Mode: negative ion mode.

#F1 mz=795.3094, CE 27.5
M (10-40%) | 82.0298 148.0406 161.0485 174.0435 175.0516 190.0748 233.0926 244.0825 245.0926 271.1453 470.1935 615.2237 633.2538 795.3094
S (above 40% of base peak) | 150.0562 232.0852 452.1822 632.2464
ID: Low-mass fragments fit 150.0562 C8H8NO2-, 82.0298 C4H4NO-. Formula: undetermined. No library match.

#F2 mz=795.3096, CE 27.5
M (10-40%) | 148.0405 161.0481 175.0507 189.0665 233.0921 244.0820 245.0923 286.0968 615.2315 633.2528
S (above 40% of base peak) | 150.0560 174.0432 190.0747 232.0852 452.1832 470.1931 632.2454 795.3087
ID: Low-mass fragments fit 148.0405 C8H6NO2-. Formula: undetermined. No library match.

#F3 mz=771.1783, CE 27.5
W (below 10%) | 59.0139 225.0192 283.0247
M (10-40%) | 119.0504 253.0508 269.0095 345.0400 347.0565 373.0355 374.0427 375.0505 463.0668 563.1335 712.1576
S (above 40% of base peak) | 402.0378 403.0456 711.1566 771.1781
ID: Ion formula probably C36H35O19-.

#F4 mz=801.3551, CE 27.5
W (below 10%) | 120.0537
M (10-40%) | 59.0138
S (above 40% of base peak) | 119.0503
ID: Low-mass fragments fit 119.0503 C8H7O-, 59.0138 C2H3O2-. Formula: undetermined. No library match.

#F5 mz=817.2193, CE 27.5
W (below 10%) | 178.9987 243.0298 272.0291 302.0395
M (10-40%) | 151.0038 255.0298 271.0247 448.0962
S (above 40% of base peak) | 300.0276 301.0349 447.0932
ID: Ion C38H41O20-, likely [M+CH3COO]- of C36H38O18; structure open.

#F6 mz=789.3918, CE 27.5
W (below 10%) | 83.0139 [C4H3O2-]
M (10-40%) | 61.9883 73.0295 [C3H5O2-] 85.0294 [C4H5O2-] 89.0245 [C3H5O3-] 96.9603 113.0246 [C5H5O3-] 161.0456 [C6H9O5-] 253.0930 [C9H17O8-] 541.3399 [C29H49O9-] 686.3836 704.3945 745.4031 [C37H61O15- (CO2 lost)]
S (above 40% of base peak) | 59.0138 [C2H3O2-] 71.0139 [C3H3O2-] 101.0245 [C4H5O3-] 685.3805 703.3912 [C35H59O14- (C3H2O3 lost)]
ID: Ion formula probably C38H61O17-. (p = 0.76).

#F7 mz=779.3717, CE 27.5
W (below 10%) | 71.0139 [C3H3O2-] 73.0296 85.0296 89.0244 [C3H5O3-] 101.0246 [C4H5O3-] 113.0246 291.1817 [C14H27O6-] 315.1817 [C16H27O6-] 357.1920
S (above 40% of base peak) | 59.0138 [C2H3O2-]
ID: Ion formula probably C36H59O18-. (p = 0.64).

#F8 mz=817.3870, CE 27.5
M (10-40%) | 85.0298 [C4H5O2-] 87.0088 [C3H3O3-] 109.0661 [C7H9O-] 113.0244 [C5H5O3-] 225.1134 [C12H17O4-] 383.2225 397.1352 [C15H25O12-] 401.2331 419.2442 [C24H35O6-] 800.3762
S (above 40% of base peak) | 59.0138 [C2H3O2-] 71.0139 [C3H3O2-] 89.0245 [C3H5O3-] 101.0246 [C4H5O3-] 207.1026 [C12H15O3-] 211.1340 [C12H19O3-] 799.3765 [C39H59O17- (H2O lost)] 817.3801 [C39H61O18- precursor]
ID: Ion formula probably C39H61O18-. (p = 0.78).

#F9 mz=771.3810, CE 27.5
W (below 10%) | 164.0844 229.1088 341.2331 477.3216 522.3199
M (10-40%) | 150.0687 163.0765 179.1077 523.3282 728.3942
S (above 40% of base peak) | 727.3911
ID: Ion formula probably C38H59O16-.

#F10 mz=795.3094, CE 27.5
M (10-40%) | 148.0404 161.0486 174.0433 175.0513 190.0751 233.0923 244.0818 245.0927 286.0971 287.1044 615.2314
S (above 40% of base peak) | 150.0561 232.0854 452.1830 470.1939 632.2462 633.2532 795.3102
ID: Low-mass fragments fit 150.0561 C8H8NO2-, 148.0404 C8H6NO2-. Formula: undetermined. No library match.

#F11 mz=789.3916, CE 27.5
M (10-40%) | 61.9884 73.0297 [C3H5O2-] 83.0138 [C4H3O2-] 85.0296 [C4H5O2-] 113.0246 [C5H5O3-] 119.0352 [C4H7O4-] 143.0350 [C6H7O4-] 161.0461 [C6H9O5-] 686.3849 704.3943 745.4028 [C37H61O15- (CO2 lost)]
S (above 40% of base peak) | 59.0138 [C2H3O2-] 71.0139 [C3H3O2-] 89.0245 [C3H5O3-] 101.0245 [C4H5O3-] 253.0930 [C9H17O8-] 685.3805 703.3908
ID: Ion formula probably C38H61O17-. (p = 0.76).

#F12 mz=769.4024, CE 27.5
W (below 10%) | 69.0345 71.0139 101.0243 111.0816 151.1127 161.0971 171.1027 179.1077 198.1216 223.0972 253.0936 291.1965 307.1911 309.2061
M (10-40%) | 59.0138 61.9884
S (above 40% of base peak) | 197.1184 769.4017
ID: Low-mass fragments fit 101.0243 C4H5O3-, 71.0139 C3H3O2-, 69.0345 C4H5O-, 59.0138 C2H3O2-. Formula: undetermined. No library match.

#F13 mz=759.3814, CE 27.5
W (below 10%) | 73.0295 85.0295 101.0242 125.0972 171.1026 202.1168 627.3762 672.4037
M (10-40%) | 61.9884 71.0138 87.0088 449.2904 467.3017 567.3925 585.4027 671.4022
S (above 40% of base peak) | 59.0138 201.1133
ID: Low-mass fragments fit 125.0972 C8H13O-, 87.0088 C3H3O3-, 85.0295 C4H5O2-, 73.0295 C3H5O2-, 71.0138 C3H3O2-, 59.0138 C2H3O2-. Formula: undetermined. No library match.

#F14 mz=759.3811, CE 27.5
W (below 10%) | 73.0296 [C3H5O2-] 85.0296 [C4H5O2-] 105.0195 [C3H5O4-] 119.0351 [C4H7O4-] 257.2281 [C19H29-] 302.2215 398.1387
M (10-40%) | 61.9884 71.0138 [C3H3O2-] 89.0245 [C3H5O3-] 101.0245 [C4H5O3-] 113.0246 [C5H5O3-] 125.0245 [C6H5O3-] 235.0828 [C9H15O7-]
S (above 40% of base peak) | 59.0139 [C2H3O2-] 301.2173 [C20H29O2-] 397.1352 [C15H25O12-] 415.1459 [C15H27O13-]
ID: Ion formula probably C37H59O16-. (p = 0.65).

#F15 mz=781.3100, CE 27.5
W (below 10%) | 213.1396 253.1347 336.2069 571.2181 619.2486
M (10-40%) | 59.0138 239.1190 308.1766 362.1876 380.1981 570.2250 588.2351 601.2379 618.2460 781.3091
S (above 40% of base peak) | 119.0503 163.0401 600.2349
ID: Low-mass fragments fit 119.0503 C8H7O-, 59.0138 C2H3O2-. Formula: undetermined. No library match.

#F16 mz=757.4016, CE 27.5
W (below 10%) | 71.0138 [C3H3O2-] 78.9591 164.0833 299.2215 329.2325 478.3314 479.3365 508.3405
M (10-40%) | 59.0139 [C2H3O2-] 61.9884 96.9603 163.0764 [C10H11O2-] 179.0712 [C10H11O3-] 179.1080 [C11H15O2-] 201.1132 [C10H17O4-] 714.4208
S (above 40% of base peak) | 150.0688 [C9H10O2-•] 713.4126 [C37H61O13- (CO2 lost)]
ID: Ion formula probably C38H61O15-. (p = 0.68).

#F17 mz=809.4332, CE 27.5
W (below 10%) | 61.9884 71.0139 [C3H3O2-] 101.0246 [C4H5O3-] 165.1283 [C11H17O-] 181.1235 [C11H17O2-] 224.1361 253.0932 [C9H17O8-] 263.2021 [C17H27O2-] 445.2094 [C21H33O10-] 459.2225 543.2803
M (10-40%) | 59.0138 [C2H3O2-] 195.1390 [C12H19O2-] 205.1236 [C13H17O2-] 209.1181 [C12H17O3-] 289.1802
S (above 40% of base peak) | 223.1340 [C13H19O3-] 307.1919 [C18H27O4-]
ID: Ion formula probably C42H65O15-. (p = 0.81).

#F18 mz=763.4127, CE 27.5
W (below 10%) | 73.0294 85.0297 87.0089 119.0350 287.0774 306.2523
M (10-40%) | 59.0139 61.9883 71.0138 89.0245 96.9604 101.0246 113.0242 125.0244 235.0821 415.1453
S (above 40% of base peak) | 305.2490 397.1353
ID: Low-mass fragments fit 125.0244 C6H5O3-, 101.0246 C4H5O3-, 89.0245 C3H5O3-, 87.0089 C3H3O3-, 85.0297 C4H5O2-, 73.0294 C3H5O2-, 71.0138 C3H3O2-, 59.0139 C2H3O2-. Formula: undetermined. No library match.

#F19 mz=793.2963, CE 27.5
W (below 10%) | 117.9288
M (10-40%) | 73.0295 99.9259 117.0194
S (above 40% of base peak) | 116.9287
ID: Low-mass fragments fit 117.0194 C4H5O4-, 73.0295 C3H5O2-. Formula: undetermined. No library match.

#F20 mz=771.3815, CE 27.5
W (below 10%) | 164.0842 229.1080 343.2130 477.3222 504.3074 522.3212
M (10-40%) | 150.0688 [C9H10O2-•] 163.0766 [C10H11O2-] 179.1078 [C11H15O2-] 523.3278 [C29H47O8-] 728.3943
S (above 40% of base peak) | 727.3912 [C37H59O14- (CO2 lost)]
ID: Ion formula probably C38H59O16-. (p = 0.73).

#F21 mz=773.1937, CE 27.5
M (10-40%) | 107.0139 152.0118 [C7H4O4-•] 178.9989 271.0247 285.0416 [C15H9O6-] 299.0208 300.0274 301.0336 313.0356 [C16H9O7-] 314.0430 420.0849 421.0927 447.0704 465.0791 609.1465 [C27H29O16-] 729.2037
S (above 40% of base peak) | 151.0039 773.1934 [C36H37O19- precursor]
ID: Ion formula probably C36H37O19-. (p = 0.70).

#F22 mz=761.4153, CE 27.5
W (below 10%) | 71.0139 [C3H3O2-] 78.9860 [CH3O2S-] 85.0295 87.0087 [C3H3O3-] 106.9809 [C2H3O3S-] 122.9761 [C2H3O4S-] 125.0246 134.9759 [C3H3O4S-] 148.9915 [C4H5O4S-] 152.9864 [C3H5O5S-] 206.9973 [C6H7O6S-] 505.1744
M (10-40%) | 79.9574 94.9810 [CH3O3S-] 164.9863 [C4H5O5S-] 225.0075 [C6H9O7S-]
S (above 40% of base peak) | 80.9652 [HO3S-] 761.4152 [C38H65O13S- precursor]
ID: A weak lead: SQDG 29:3;O, C38H66O13S, [M-H]-. (p = 0.56).

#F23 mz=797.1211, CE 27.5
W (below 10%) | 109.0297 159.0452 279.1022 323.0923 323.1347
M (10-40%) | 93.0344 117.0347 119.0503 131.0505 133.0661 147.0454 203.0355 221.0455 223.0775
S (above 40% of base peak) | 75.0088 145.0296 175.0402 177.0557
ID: Low-mass fragments fit 119.0503 C8H7O-, 109.0297 C6H5O2-, 93.0344 C6H5O-, 75.0088 C2H3O3-. Formula: undetermined. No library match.

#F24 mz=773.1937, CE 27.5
W (below 10%) | 177.0192 [C9H5O4-] 178.9990 272.0305 283.0257
M (10-40%) | 119.0504 [C8H7O-] 151.0037 243.0302 [C13H7O5-] 255.0299 299.0199 326.0428 327.0501 610.1511 635.1620 [C29H31O16-]
S (above 40% of base peak) | 271.0248 300.0276 [C15H8O7-•] 301.0347 609.1461 773.1945 [C36H37O19- precursor]
ID: Ion C36H37O19-, likely [M-H]- of C36H38O19; structure open. (p = 0.96).

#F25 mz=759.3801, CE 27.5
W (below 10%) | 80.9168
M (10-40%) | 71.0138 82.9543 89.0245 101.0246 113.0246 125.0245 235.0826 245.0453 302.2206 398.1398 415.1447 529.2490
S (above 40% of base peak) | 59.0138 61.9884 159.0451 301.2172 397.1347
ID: Ion formula probably C37H59O16-.

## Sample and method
Study organism: Nephrolepis auriculata
Mass spectrometer: Q Exactive
Project: Reference metabolome of Nephrolepis auriculata, several tissues, redundant spectra removed
